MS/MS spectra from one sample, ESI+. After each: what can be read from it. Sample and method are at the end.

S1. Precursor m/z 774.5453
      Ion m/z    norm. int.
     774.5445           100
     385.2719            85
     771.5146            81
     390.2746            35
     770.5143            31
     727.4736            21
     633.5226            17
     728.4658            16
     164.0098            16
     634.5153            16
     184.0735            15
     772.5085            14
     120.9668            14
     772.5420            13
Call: Best ion formula, uncertain: C45H77NO7P+. This scan alone may not settle the call. Eluted at 11.4 min.

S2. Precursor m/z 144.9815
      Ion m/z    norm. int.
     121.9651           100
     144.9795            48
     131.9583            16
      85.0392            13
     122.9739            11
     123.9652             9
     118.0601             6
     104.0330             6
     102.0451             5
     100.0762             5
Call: Reads as inorganic or metal-containing ion. Eluted at 11.0 min.

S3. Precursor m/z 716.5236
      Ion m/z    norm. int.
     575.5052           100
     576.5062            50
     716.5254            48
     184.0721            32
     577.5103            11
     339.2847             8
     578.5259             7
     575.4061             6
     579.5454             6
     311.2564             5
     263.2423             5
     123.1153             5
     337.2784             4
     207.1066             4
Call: Best ion formula, uncertain: C39H75NO8P+. This scan alone may not settle the call. Eluted at 11.5 min.

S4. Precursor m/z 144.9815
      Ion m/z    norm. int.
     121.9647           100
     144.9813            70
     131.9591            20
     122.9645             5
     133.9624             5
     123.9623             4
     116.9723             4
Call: Reads as inorganic or metal-containing ion. Eluted at 11.6 min.

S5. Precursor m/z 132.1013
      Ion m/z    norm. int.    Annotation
      86.0959           100 C5H12N+ (CH2O2 lost)
     132.1012            52 C6H14NO2+ (precursor)
     111.0191            21
     118.0560             8
     112.0161             7
     106.0172             6
     121.9655             5
      87.1021             5
     115.9610             4
      97.0088             4
Call: C6H14NO2+; most likely C6H13NO2 as [M+H]+. No structure assigned. Class: Carboxylic acids and derivatives. This scan alone may not settle the call. Eluted at 11.4 min.
Chance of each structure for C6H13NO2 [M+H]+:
- Leucine, CC(C)CC(N)C(=O)O: 0.16
- Isoleucine, CCC(C)C(N)C(=O)O: 0.03
- none of these: 0.81

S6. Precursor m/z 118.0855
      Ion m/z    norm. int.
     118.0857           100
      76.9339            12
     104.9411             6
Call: Best ion formula, uncertain: C5H12NO2+. This scan alone may not settle the call. Eluted at 11.5 min.

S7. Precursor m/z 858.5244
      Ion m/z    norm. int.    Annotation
     207.9988           100
     858.5219            74 C46H78NNaO10P+ (precursor)
     184.0732            72
     672.5029            34
     854.5753            33
     855.5630            32
     671.4948            27
     673.5155            26
     120.9668            24
     649.5246            24
     651.5390            20
     305.9739            17 C7H8NaO10P+•
     652.5646            17  C43H74NO3+
     677.5549            13
Call: Probably PS 40:6, C46H78NO10P, as [M+Na]+. Eluted at 11.5 min.

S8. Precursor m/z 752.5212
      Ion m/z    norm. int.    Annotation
     184.0728           100  C5H15NO4P+
     752.5204            32 C42H75NO8P+ (precursor)
     146.9815            20
     577.5153            15   C37H69O4+
     693.4437            12 C39H66O8P+ (C3H9N lost)
     547.4670             7   C35H63O4+
      86.0962             6     C5H12N+
     573.4888             5
     694.4546             5
     124.9978             5
     551.5105             4
     571.4707             4   C37H63O4+
     697.4689             4
     569.4734             3
Call: Probably PC 34:5, C42H74NO8P, as [M+H]+. Eluted at 10.9 min.

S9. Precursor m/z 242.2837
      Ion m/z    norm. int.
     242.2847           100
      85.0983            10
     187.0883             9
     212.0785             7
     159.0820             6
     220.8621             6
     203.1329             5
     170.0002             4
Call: The ion is C16H36N+. Eluted at 11.5 min.

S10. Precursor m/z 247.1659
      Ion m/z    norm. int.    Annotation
     124.0860           100    C6H10N3+
     148.0847            15
     206.1463            12
     150.1045            11
     140.1053             9
     124.0614             9
     164.1179             6 C9H14N3+ (C3H5N3 lost)
Call: Best ion formula, uncertain: C12H19N6+. This scan alone may not settle the call. Eluted at 10.9 min.

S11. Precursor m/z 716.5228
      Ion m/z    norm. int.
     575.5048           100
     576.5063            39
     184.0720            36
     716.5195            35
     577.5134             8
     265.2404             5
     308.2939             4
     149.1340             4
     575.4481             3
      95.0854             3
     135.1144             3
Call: The ion is C39H75NO8P+. Eluted at 11.3 min.

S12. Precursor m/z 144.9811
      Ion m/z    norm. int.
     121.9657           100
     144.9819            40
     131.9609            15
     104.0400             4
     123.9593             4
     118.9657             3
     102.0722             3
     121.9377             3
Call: Reads as inorganic or metal-containing ion. This scan alone may not settle the call. Eluted at 11.6 min.

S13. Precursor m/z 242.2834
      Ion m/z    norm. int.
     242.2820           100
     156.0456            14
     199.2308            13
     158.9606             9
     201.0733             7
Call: The ion is C16H36N+. Eluted at 11.8 min.

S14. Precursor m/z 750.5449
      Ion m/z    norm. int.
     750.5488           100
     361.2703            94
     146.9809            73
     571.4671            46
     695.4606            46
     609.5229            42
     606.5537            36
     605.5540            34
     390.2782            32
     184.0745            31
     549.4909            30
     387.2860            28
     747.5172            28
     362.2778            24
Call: Precursor loses C2H8NO4P to 609.5229. Eluted at 11.8 min.

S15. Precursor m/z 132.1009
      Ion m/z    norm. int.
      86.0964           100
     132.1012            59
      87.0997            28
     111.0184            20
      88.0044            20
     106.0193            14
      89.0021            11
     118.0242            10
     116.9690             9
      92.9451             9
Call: Fragments with one fitting formula: 86.0964 C5H12N+. Eluted at 11.4 min.

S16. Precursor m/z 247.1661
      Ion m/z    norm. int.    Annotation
     124.0860           100    C6H10N3+
     247.1652            51 C12H19N6+ (precursor)
     206.1409            17
     125.0814            13     C5H9N4+
     148.0900             9
     235.8911             8
     191.0929             7
Call: Best ion formula, uncertain: C12H19N6+. Eluted at 11.4 min.

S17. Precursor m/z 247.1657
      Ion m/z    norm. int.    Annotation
     124.0860           100    C6H10N3+
     247.1682            44 C12H19N6+ (precursor)
     125.0900            16
     164.9139             8
      80.9450             7
     188.9920             7
     171.0939             6
     145.0603             4
     223.9938             4
     199.9849             4
Call: Best ion formula, uncertain: C12H19N6+. This scan alone may not settle the call. Eluted at 11.4 min.

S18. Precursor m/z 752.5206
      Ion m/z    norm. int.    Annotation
     184.0727           100  C5H15NO4P+
     752.5142            27 C42H75NO8P+ (precursor)
     146.9788            12
     569.4578             9
     697.4750             8 C39H70O8P+ (C3H5N lost)
      86.0954             4     C5H12N+
     577.5151             4   C37H69O4+
     693.4409             4
     749.5433             4
     361.2777             4
Call: Best ion formula, uncertain: C42H75NO8P+. Eluted at 10.9 min.

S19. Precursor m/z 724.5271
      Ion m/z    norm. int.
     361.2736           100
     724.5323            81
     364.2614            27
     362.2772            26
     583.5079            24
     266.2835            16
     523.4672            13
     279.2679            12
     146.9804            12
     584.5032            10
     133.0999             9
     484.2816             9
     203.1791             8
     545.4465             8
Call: Precursor loses C2H8NO4P to 583.5079. Fragments with one fitting formula: 133.0999 C10H13+. Eluted at 11.7 min.

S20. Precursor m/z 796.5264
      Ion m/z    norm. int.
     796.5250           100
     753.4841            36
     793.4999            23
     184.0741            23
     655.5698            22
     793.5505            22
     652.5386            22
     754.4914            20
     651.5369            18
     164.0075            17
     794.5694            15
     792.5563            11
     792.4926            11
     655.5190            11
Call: The ion is C45H76NNaO7P+. Another ion of the same compound would help confirm this. Eluted at 11.4 min.

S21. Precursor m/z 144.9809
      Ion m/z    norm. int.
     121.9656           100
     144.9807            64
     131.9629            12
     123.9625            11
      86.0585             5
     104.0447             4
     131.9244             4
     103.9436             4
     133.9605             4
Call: Reads as inorganic or metal-containing ion. Eluted at 11.5 min.

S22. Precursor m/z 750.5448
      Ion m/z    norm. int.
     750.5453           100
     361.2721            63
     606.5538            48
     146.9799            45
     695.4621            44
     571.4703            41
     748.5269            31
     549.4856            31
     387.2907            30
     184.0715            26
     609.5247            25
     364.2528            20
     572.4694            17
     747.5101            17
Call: Precursor loses C2H8NO4P to 609.5247. Eluted at 11.8 min.

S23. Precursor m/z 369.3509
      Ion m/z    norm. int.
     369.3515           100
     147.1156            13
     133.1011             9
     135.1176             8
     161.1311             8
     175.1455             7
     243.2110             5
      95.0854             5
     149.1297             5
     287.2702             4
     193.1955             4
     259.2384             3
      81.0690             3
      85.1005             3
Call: The ion is C27H45+. Eluted at 11.6 min.

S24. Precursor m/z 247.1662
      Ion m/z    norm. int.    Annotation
     124.0862           100    C6H10N3+
     247.1671            19 C12H19N6+ (precursor)
     189.1126            19 C10H13N4+ (C2H6N2 lost)
     206.1378            10
     147.0941             9
     165.1113             8
     148.0801             7
Call: Best ion formula, uncertain: C12H19N6+. Eluted at 10.8 min.

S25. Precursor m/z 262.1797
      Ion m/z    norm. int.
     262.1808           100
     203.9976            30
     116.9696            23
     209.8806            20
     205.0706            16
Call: Best ion formula, uncertain: C16H24NO2+. Eluted at 10.9 min.

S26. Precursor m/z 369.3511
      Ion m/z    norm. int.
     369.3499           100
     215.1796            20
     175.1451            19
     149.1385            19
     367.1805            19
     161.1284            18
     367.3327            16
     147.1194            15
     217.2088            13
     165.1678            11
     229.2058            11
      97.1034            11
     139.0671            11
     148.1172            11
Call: Best ion formula, uncertain: C27H45+. Much of the strong signal is not assigned to this ion. Eluted at 11.6 min.

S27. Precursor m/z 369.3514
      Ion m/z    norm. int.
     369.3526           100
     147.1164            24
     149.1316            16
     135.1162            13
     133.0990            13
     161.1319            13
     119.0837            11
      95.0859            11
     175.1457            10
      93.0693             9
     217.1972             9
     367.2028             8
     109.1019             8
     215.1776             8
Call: Candidate ion formulas, none certain: C27H45+, score 0.54. Assuming C27H45+: main product ions: 215.1776 C16H23+, 161.1319 C12H17+, 149.1316 C11H17+, 147.1164 C11H15+, 135.1162 C10H15+, 95.0859 C7H11+, 93.0693 C7H9+. Eluted at 11.6 min.

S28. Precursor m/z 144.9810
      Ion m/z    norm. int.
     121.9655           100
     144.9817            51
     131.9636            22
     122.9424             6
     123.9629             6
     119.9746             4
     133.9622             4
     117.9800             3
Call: Reads as inorganic or metal-containing ion. Eluted at 11.0 min.

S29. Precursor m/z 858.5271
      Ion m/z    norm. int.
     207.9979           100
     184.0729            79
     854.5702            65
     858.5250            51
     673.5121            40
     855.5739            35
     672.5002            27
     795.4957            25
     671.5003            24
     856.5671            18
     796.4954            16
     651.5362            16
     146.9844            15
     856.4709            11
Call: Best ion formula, uncertain: C46H78NNaO10P+. This scan alone may not settle the call. Eluted at 11.5 min.

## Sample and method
Organism or sample type: Mus musculus
Instrument: Bruker impact HD (Q-TOF)
Study design: Maternal and fetal metabolites of pregnant mice at embryonic day 16.5 were profiled by LC-MS.
Sample metadata: time: embryonic day 16.5
Project: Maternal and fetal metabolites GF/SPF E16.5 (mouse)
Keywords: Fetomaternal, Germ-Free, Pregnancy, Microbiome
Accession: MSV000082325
